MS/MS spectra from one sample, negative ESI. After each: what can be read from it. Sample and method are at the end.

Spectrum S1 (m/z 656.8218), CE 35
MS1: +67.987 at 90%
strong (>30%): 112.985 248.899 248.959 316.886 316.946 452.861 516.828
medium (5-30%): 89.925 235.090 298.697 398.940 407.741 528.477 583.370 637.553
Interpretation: Reads as inorganic or metal-containing ion. Confidence 0.65. Observed at 34 s.

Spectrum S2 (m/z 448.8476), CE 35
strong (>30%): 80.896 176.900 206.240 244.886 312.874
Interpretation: Reads as inorganic or metal-containing ion. Confidence 0.80. The spectrum may be mixed. Observed at 33 s.

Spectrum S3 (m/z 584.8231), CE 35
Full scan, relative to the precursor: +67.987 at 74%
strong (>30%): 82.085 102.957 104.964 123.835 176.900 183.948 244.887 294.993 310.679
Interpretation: Reads as inorganic or metal-containing ion. Confidence 0.65. Observed at 33 s.

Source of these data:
Species: Homo sapiens
Mass spectrometer: Obitrap ID-X Tribrid
Study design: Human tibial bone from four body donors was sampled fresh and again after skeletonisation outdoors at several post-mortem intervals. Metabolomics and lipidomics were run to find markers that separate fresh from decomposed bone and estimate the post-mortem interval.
Clinical group: deceased body donor
Method: HILIC, negative ESI, metabolomics
Decomposition stage: Fresh
Time: 2-10 days (fresh, pre-placement)
Material: tibial bone
Project: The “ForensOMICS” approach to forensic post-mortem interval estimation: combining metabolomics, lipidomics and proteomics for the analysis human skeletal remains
